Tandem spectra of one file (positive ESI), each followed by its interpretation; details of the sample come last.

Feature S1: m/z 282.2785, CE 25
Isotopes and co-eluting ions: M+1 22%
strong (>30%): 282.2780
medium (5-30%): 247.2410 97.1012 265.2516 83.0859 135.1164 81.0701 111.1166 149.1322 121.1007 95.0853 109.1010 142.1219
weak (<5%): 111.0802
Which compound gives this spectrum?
Fragments with one fitting formula: 111.1166 C8H15+, 109.1010 C8H13+, 97.1012 C7H13+, 95.0853 C7H11+, 83.0859 C6H11+, 81.0701 C6H9+. No formula scored well. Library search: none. Eluted at 3 s.

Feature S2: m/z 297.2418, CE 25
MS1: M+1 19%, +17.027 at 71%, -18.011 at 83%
strong (>30%): 279.2310 95.0856 [C7H11+]
medium (5-30%): 261.2209 [C18H29O+ (loss of 2 H2O)] 243.2093 107.0856 [C8H11+ (loss of C10H22O3)] 121.1010 [C9H13+ (loss of C9H20O3)] 81.0701 [C6H9+] 229.8197 135.1163 [C10H15+ (loss of C8H18O3)] 109.1013 [C8H13+ (loss of C10H20O3)] 100.0760 123.1163 [C9H15+ (loss of C9H18O3)] 232.9275 169.1584 [C11H21O+ (loss of C7H12O2)] 133.1014 [C10H13+ (loss of C8H20O3)] 93.0699 [C7H9+] 85.1012 [C6H13+] 145.1009 [C11H13+ (loss of C7H20O3)]
Which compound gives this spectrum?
The ion is C18H33O3+. Eluted at 5 s.

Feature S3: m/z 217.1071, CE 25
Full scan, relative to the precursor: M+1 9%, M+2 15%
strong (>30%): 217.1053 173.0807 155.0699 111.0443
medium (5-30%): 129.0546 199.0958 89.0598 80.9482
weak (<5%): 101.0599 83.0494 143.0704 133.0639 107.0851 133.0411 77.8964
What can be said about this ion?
Candidate ion formulas, none certain: C10H17O5+, score 0.90. Top candidate: [M+H]+ of C10H16O5. If C10H17O5+: fragments: 173.0807 C8H13O4+, 155.0699 C8H11O3+, 143.0704 C7H11O3+, 129.0546 C6H9O3+, 111.0443 C6H7O2+, 107.0851 C8H11+, 101.0599 C5H9O2+, 89.0598 C4H9O2+, 83.0494 C5H7O+. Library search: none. Eluted at 5 s.

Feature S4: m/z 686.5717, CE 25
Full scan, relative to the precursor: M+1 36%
strong (>30%): 341.3046 [C21H41O3+]
medium (5-30%): 651.5255 669.0696 361.0250 385.2709 89.9591 81.0703 [C6H9+] 79.0545 [C6H7+]
Identity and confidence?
Ion formula probably C43H76NO5+. Eluted at 6 s.

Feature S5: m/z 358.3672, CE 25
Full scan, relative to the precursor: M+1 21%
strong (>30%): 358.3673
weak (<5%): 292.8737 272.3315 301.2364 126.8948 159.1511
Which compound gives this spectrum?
Ion formula probably C22H48NO2+. Eluted at 6 s.

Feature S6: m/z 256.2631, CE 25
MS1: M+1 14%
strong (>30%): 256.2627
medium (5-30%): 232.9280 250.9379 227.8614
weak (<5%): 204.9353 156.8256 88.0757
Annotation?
Ion formula probably C16H34NO+. This spectrum alone may not be enough to confirm it. Eluted at 6 s.

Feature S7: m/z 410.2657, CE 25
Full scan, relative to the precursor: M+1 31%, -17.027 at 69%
strong (>30%): 155.0099 [C3H8O5P+]
medium (5-30%): 301.2386 393.2401 [C19H38O6P+ (loss of NH3)] 239.2366 [C16H31O+ (loss of C3H10NO5P)] 95.0859 [C7H11+] 301.2027 110.9367 252.0055 346.2246 199.9861
What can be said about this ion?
[M+NH4]+ of C19H37O6P; a weak lead is CPA(16:0/0:0), CCCCCCCCCCCCCCCC(=O)OCC1COP(=O)(O)O1 or something close to it. This scan alone may not settle the call. Eluted at 6 s.
Candidates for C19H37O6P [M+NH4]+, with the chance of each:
CPA(16:0/0:0), CCCCCCCCCCCCCCCC(=O)OCC1COP(=O)(O)O1 (0.55)
something else (0.45)

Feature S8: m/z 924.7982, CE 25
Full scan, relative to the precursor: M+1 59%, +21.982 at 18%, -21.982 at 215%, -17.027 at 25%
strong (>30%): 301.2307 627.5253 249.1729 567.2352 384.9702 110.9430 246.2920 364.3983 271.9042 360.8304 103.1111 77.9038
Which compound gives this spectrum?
Ion formula probably C59H106NO6+. This scan alone may not settle the call. Much of the strong signal is not assigned to this ion. Eluted at 7 s.

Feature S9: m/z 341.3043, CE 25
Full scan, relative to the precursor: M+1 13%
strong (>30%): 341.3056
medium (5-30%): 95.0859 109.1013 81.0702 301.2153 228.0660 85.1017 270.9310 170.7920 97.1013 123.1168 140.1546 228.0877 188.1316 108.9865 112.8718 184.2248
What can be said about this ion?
The ion is C21H41O3+. May be an in-source fragment. Eluted at 7 s.

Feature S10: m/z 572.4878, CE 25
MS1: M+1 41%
strong (>30%): 301.2166 [C20H29O2+] 537.4507 [C33H61O5+ (loss of H2O + NH3)] 285.2419 [C17H33O3+] 313.2744 [C19H37O3+] 105.9820 420.0375
medium (5-30%): 116.8399
What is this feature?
Ion formula probably C33H66NO6+. Eluted at 9 s.

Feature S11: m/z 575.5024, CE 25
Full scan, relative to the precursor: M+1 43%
strong (>30%): 575.5033 [precursor]
medium (5-30%): 95.0858 [C7H11+] 81.0702 [C6H9+] 109.1011 [C8H13+] 85.1019 [C6H13+] 301.2253 123.1175 [C9H15+] 263.2349 97.1013 [C7H13+] 239.2337 396.7501 109.9242 433.0661
Best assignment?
Ion formula probably C37H67O4+. Eluted at 9 s.

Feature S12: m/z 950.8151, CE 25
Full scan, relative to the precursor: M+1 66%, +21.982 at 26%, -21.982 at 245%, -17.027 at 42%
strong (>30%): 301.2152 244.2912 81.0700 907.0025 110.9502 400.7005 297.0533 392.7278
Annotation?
Ion formula probably C61H108NO6+. Eluted at 10 s.

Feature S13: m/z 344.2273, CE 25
strong (>30%): 133.0858 [C6H13O3+] 89.0601 [C4H9O2+] 227.0801 301.2262 327.2025 [C14H31O8+ (loss of NH3)]
medium (5-30%): 168.0626 177.1102 108.8460
Identity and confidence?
Tentatively heptaethylene glycol, OCCOCCOCCOCCOCCOCCOCCO (C14H30O8, [M+NH4]+). Class: Organooxygen compounds. The spectrum may be mixed. Eluted at 10 s.
Candidates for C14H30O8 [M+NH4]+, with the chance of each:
heptaethylene glycol, OCCOCCOCCOCCOCCOCCOCCO (0.50)
something else (0.50)

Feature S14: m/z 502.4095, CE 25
strong (>30%): 88.1123 313.2747 [C19H37O3+ (loss of C9H19NO3)] 264.2678 436.8724 81.0704 [C6H9+] 123.8827
Which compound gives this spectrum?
The ion is C28H56NO6+. This scan alone may not settle the call. The spectrum may be mixed. Eluted at 10 s.

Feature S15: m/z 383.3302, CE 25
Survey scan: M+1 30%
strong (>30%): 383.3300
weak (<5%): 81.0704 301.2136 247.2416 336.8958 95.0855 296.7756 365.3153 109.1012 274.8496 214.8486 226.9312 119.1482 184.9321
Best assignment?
Ion formula probably C27H43O+. This scan alone may not settle the call. Eluted at 11 s.

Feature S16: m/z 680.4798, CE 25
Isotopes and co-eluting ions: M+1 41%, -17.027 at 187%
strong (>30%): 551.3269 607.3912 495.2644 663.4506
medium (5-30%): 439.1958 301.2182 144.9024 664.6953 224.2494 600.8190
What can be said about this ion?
The ion is C42H67NO4P+. This ion alone may not settle the call. Eluted at 11 s.

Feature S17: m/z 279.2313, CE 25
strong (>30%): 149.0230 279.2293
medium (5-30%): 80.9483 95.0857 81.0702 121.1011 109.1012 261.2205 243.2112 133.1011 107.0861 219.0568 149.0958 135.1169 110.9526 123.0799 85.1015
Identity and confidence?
The ion is C18H31O2+. The spectrum may be mixed. Eluted at 13 s.

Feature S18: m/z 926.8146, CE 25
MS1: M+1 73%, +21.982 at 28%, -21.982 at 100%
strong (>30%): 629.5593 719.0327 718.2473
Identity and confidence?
Ion formula probably C59H108NO6+. Eluted at 14 s.

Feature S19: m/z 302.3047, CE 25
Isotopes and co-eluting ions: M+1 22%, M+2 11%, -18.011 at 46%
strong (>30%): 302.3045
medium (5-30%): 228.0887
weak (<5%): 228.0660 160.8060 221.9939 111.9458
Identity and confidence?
Ion formula probably C18H40NO2+. Eluted at 15 s.

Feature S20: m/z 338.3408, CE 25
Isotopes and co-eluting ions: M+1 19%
strong (>30%): 338.3436 [precursor] 88.1124 [C5H14N+] 321.3143 301.2220 83.0858 [C6H11+] 97.1013 [C7H13+] 303.3057 [C22H39+ (loss of H2O + NH3)]
medium (5-30%): 135.1174 [C10H15+] 144.9130 81.0705 [C6H9+] 101.9080 330.8010 109.1002
What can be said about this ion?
Probably FA 22:1 amide, C22H43NO, as [M+H]+. Eluted at 15 s.

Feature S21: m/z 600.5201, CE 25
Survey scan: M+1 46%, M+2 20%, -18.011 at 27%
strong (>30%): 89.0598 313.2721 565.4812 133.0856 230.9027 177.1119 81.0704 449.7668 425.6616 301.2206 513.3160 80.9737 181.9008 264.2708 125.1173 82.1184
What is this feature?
Ion formula probably C35H70NO6+. This scan alone may not settle the call. Eluted at 16 s.

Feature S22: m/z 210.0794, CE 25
strong (>30%): 210.0790 [precursor] 106.0864 [C4H12NO2+ (loss of C3H4O2S)]
medium (5-30%): 88.0761 [C4H10NO+ (loss of C3H6O3S)] 168.0285
weak (<5%): 118.0862 [C5H12NO2+ (loss of C2H4O2S)] 179.0771 192.1017 196.1949 187.9435
Annotation?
Ion formula probably C7H16NO4S+. The spectrum may be mixed. Eluted at 16 s.
Candidates, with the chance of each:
3-[bis(2-hydroxyethyl)amino]propane-1-sulfonic acid, O=S(=O)(O)CCCN(CCO)CCO as [M+H-H2O]+ (0.25)
2-[bis(2-hydroxyethyl)amino]-3-sulfanylpropanoic acid, O=C(O)C(CS)N(CCO)CCO as [M+H]+ (0.09)
something else (0.66)

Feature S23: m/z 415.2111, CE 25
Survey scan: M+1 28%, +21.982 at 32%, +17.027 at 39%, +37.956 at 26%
strong (>30%): 119.0855 [C9H11+]
weak (<5%): 301.2147 90.9771 89.9132 89.0599
Identity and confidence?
Ion formula probably C24H31O6+. Eluted at 17 s.
Candidates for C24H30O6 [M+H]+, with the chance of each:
Dimethyldibenzylidene sorbitol, Cc1ccc(C2OC3COC(c4ccc(C)c(C)c4)OC3C(C(O)CO)O2)cc1C (0.30)
CCc1ccc(C2OC3COC(c4ccc(CC)cc4)OC3C(C(O)CO)O2)cc1 (0.03)
something else (0.67)

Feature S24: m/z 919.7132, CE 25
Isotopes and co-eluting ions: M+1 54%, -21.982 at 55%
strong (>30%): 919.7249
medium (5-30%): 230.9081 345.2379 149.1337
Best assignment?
The ion is C57H100KO6+. This ion alone may not settle the call. Eluted at 18 s.

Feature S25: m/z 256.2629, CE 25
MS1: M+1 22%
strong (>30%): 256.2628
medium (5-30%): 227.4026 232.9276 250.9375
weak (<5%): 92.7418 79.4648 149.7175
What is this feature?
The ion is C16H34NO+. This ion alone may not settle the call. Eluted at 21 s.

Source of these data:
Sample origin: Mus musculus
Acquired on: Thermo Q Exactive Plus Orbitrap
Study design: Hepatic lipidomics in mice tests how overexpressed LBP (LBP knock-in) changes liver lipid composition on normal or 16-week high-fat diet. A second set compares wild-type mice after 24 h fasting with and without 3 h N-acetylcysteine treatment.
Time: 3 h NAC
Material: liver
Method: positive mode, reversed phase C18
Treatment: 24 h fasting then N-acetylcysteine
Genotype: wild type
Project: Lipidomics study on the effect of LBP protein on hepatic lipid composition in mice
